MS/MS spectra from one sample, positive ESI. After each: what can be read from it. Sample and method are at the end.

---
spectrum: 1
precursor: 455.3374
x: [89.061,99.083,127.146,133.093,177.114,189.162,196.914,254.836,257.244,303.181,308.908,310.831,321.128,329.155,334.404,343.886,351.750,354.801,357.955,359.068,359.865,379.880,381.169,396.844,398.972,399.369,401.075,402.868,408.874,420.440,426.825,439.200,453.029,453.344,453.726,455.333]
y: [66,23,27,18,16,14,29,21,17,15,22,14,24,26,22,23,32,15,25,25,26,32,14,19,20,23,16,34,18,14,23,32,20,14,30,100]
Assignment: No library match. Formula: undetermined. Fragments with one fitting formula: 127.146 C9H19+, 89.061 C4H9O2+. Often a marker: 89.061 (polyethylene glycol unit); isomers are possible. Observed at 390 s.

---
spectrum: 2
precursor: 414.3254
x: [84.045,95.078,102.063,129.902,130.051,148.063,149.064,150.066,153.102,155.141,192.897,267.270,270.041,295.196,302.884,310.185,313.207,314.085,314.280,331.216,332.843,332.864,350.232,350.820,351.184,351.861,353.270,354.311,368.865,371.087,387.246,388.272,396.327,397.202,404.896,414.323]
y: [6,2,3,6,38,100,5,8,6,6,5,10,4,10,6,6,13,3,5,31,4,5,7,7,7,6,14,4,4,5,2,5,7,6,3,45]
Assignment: Ion formula probably C23H44NO5+. Much of the strong signal is not assigned to this ion. Observed at 425 s.

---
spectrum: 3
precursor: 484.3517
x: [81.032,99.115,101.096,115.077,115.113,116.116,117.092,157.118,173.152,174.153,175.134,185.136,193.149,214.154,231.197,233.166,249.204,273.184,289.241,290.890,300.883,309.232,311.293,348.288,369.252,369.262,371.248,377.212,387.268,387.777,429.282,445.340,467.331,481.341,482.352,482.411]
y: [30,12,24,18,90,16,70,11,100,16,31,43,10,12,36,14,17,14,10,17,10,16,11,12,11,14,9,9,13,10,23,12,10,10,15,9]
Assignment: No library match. Formula: undetermined. Fragments with one fitting formula: 115.077 C6H11O2+, 99.115 C7H15+. Observed at 477 s.

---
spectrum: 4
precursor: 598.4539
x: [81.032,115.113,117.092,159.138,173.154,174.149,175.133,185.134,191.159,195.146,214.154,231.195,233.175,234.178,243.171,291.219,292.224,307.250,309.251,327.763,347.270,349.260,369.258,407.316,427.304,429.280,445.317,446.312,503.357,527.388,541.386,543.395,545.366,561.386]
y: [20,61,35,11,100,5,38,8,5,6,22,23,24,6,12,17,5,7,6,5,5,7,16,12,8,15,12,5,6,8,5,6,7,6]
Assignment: Ion C30H64NO10+, likely [M+NH4]+ of C30H60O10; structure open. Observed at 518 s.
Peak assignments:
- m/z 81.032 C5H5O+
- m/z 115.113 C7H15O+
- m/z 117.092 C6H13O2+
- m/z 159.138 C9H19O2+
- m/z 173.154 C10H21O2+
- m/z 174.149 C9H20NO2+
- m/z 175.133 C9H19O3+
- m/z 185.134 C14H17+
- m/z 231.195 C13H27O3+
- m/z 233.175 C12H25O4+
- m/z 307.250 C16H35O5+
- m/z 349.260 C18H37O6+
- m/z 503.357 C27H51O8+

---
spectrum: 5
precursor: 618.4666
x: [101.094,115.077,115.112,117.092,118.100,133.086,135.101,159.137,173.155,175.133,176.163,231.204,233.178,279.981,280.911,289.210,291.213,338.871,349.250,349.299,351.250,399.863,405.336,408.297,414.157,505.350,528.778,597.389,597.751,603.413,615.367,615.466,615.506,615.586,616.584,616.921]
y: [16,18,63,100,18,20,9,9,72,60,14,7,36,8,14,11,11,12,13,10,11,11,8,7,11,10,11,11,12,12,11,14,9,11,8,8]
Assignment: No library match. Tentative formulas, best first: C37H65NO4P+, score 0.09. Fragments with one fitting formula: 135.101 C6H15O3+. Observed at 531 s.

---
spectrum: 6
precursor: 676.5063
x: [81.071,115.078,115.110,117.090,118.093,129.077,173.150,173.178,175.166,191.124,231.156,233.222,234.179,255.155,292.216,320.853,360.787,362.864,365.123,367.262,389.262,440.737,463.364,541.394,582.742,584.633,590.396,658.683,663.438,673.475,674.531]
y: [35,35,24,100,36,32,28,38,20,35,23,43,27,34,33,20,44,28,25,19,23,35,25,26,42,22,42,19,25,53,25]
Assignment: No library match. Formula: undetermined. Fragments with one fitting formula: 173.178 C8H21N4+, 81.071 C6H9+. Observed at 552 s.

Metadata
Organism: Homo sapiens
Instrument: maXis
Method: C18 reverse phase, ESI positive, maXis
Material: facial skin swab
Clinical group: healthy
Extract: ethanol-water 1:1
Title: Shiseido skin samples
